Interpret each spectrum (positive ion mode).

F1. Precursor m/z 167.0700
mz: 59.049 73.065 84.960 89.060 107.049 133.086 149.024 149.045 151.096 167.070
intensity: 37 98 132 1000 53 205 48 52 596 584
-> C9H11O3+; most likely C9H10O3 as [M+H]+. No structure assigned. RT 1.7 min.

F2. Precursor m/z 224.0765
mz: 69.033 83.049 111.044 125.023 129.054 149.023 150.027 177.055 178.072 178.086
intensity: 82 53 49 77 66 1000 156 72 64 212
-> No confident formula. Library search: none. RT 1.7 min.

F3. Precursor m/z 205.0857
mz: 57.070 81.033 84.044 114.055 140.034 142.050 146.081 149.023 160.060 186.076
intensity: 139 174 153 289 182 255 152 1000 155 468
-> Ion formula C12H13O3+; adduct and structure open. Much of the strong signal is not assigned to this ion. RT 1.7 min.

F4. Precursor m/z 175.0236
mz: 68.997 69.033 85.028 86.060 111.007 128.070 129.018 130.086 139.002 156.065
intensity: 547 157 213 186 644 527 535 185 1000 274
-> Losses from the precursor: 2 H2O to 139.002, CH2O2 to 129.018, CH2O2 + H2O to 111.007. By mass alone: 111.007 C5H3O3+, 85.028 C4H5O2+. No confident formula. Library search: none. RT 1.7 min.

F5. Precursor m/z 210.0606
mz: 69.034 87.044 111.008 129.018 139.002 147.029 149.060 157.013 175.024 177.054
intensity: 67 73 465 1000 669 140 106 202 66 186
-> [M+NH4]+ of C6H8O7, probably Citric acid, O=C(O)CC(O)(CC(=O)O)C(=O)O. RT 1.7 min.
Candidates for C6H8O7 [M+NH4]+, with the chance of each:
Citric acid, O=C(O)CC(O)(CC(=O)O)C(=O)O (0.80)
not listed (0.20)
Assigned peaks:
69.034 = C4H5O+
87.044 = C4H7O2+
111.008 = C5H3O3+
129.018 = C5H5O4+
147.029 = C5H7O5+
157.013 = C6H5O5+
175.024 = C6H7O6+

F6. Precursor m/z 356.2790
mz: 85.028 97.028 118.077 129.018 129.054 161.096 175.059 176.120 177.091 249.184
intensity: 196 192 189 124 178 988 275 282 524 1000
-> Tentative composition C20H38NO4+. RT 1.7 min.
Assigned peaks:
85.028 = C4H5O2+
97.028 = C5H5O2+
118.077 = C9H10+•
129.018 = C5H5O4+
129.054 = C6H9O3+
161.096 = C11H13O+
176.120 = C12H16O+•
177.091 = C11H13O2+

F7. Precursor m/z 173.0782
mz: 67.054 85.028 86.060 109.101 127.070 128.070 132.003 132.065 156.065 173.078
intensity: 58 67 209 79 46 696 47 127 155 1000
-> Ion formula C6H14NaO4+; adduct and structure open. Another ion of the same compound would help confirm this. Much of the strong signal is not assigned to this ion. RT 1.7 min.

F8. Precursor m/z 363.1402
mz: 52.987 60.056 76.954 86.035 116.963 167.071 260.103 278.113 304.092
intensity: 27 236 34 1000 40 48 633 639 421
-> No confident formula. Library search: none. RT 1.7 min.

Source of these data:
Listed for the study as a whole: Bacteria, Fungi
MS platform: Q Exactive Plus
Extract: 50% methanol soak
Material: wood shavings extract
Method: reverse phase LC-MS/MS, Q Exactive Plus
Title: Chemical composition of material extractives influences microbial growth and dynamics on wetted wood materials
Tags: metabolomics, built environment, wood
Repository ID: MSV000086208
